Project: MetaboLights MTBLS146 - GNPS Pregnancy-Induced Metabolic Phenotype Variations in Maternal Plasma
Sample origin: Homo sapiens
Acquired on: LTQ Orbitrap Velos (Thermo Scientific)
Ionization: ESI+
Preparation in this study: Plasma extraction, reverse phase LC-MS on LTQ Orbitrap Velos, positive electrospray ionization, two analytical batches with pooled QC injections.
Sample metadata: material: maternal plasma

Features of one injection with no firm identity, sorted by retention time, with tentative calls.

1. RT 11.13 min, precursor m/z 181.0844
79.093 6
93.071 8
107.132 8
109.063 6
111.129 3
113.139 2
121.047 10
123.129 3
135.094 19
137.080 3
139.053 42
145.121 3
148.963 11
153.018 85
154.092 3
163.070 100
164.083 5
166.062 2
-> Tentative composition C10H13O3+. A better scan would help confirm this. Some main peaks are unassigned, so the spectrum may be mixed.

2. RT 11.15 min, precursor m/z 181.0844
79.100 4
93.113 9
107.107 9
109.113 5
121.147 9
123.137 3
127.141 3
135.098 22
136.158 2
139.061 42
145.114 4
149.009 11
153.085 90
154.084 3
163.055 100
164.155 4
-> Tentative composition C10H13O3+. A better scan would help confirm this. Some main peaks are unassigned, so the spectrum may be mixed.

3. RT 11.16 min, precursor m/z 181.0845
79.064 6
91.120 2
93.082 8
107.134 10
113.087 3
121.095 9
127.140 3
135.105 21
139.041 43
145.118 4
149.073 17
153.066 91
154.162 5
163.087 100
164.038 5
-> Tentative composition C10H13O3+. A better scan would help confirm this. Some main peaks are unassigned, so the spectrum may be mixed.

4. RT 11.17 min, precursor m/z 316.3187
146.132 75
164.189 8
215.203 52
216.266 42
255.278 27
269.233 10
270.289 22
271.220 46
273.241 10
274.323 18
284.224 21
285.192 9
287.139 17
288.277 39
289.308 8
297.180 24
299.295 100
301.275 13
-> Tentative composition C19H42NO2+. A better scan would help confirm this. Some main peaks are unassigned, so the spectrum may be mixed.

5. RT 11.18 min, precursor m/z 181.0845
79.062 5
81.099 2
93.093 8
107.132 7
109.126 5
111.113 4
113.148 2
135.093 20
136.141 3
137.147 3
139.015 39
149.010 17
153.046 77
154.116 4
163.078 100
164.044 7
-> Tentative composition C10H13O3+. A better scan would help confirm this. Some main peaks are unassigned, so the spectrum may be mixed.

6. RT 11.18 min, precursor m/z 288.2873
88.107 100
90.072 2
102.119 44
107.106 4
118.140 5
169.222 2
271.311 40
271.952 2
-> Tentative composition C17H38NO2+. A better scan would help confirm this. Some main peaks are unassigned, so the spectrum may be mixed.

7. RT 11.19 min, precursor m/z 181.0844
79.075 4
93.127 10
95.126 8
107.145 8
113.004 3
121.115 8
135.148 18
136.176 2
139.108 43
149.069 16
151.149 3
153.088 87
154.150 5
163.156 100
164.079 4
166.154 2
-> Tentative composition C10H13O3+. A better scan would help confirm this. Some main peaks are unassigned, so the spectrum may be mixed.

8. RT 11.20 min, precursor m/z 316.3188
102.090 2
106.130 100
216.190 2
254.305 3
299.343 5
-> Tentative composition C19H42NO2+. A better scan would help confirm this. Some main peaks are unassigned, so the spectrum may be mixed.

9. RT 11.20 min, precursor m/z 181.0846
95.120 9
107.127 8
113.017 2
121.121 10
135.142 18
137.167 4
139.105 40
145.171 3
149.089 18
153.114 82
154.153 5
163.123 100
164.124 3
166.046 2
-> Tentative composition C10H13O3+. A better scan would help confirm this. Some main peaks are unassigned, so the spectrum may be mixed.

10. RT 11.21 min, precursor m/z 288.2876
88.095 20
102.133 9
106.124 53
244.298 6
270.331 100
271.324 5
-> Tentative composition C17H38NO2+. A better scan would help confirm this. Some main peaks are unassigned, so the spectrum may be mixed.

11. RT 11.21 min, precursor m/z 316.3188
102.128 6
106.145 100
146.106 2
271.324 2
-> Tentative composition C19H42NO2+. A better scan would help confirm this. Some main peaks are unassigned, so the spectrum may be mixed.

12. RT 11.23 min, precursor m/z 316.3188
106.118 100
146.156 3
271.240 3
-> Tentative composition C19H42NO2+. A better scan would help confirm this. Some main peaks are unassigned, so the spectrum may be mixed.

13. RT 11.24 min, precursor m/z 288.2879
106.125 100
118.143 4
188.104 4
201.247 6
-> Tentative composition C17H38NO2+. A better scan would help confirm this. Some main peaks are unassigned, so the spectrum may be mixed.

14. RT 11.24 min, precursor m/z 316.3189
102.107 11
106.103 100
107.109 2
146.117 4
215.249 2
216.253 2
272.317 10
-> Tentative composition C19H42NO2+. A better scan would help confirm this. Some main peaks are unassigned, so the spectrum may be mixed.

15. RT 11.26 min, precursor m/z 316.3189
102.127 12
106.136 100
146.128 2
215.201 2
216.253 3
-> Tentative composition C19H42NO2+. A better scan would help confirm this. Some main peaks are unassigned, so the spectrum may be mixed.

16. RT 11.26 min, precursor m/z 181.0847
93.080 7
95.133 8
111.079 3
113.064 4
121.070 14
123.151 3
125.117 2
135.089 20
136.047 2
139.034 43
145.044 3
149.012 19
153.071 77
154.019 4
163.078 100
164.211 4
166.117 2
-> Tentative composition C10H13O3+. A better scan would help confirm this. Some main peaks are unassigned, so the spectrum may be mixed.

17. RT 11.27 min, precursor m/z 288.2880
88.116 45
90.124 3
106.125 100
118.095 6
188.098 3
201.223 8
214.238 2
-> Tentative composition C17H38NO2+. A better scan would help confirm this. Some main peaks are unassigned, so the spectrum may be mixed.

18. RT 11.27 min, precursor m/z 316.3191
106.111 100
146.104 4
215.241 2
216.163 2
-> Tentative composition C19H42NO2+. A better scan would help confirm this. Some main peaks are unassigned, so the spectrum may be mixed.

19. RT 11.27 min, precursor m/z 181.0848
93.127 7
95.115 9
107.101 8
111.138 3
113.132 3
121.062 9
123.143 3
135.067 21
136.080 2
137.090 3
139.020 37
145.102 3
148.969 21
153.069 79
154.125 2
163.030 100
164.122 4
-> Tentative composition C10H13O3+. A better scan would help confirm this. Some main peaks are unassigned, so the spectrum may be mixed.

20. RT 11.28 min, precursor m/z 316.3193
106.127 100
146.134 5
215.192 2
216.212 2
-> Tentative composition C19H42NO2+. A better scan would help confirm this. Some main peaks are unassigned, so the spectrum may be mixed.

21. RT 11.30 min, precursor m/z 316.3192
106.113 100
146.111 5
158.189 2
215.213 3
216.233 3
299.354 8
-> Tentative composition C19H42NO2+. A better scan would help confirm this. Some main peaks are unassigned, so the spectrum may be mixed.

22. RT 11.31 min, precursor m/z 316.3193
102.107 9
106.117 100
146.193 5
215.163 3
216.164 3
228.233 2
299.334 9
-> Tentative composition C19H42NO2+. A better scan would help confirm this. Some main peaks are unassigned, so the spectrum may be mixed.

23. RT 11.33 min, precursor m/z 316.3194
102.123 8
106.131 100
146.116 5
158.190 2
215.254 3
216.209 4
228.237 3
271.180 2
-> Tentative composition C19H42NO2+. A better scan would help confirm this. Some main peaks are unassigned, so the spectrum may be mixed.

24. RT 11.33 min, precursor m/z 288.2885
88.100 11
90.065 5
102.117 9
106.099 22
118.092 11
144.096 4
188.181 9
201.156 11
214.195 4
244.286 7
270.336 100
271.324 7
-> Tentative composition C17H38NO2+. A better scan would help confirm this. Some main peaks are unassigned, so the spectrum may be mixed.

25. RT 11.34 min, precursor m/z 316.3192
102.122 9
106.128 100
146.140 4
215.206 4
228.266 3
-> Tentative composition C19H42NO2+. A better scan would help confirm this. Some main peaks are unassigned, so the spectrum may be mixed.
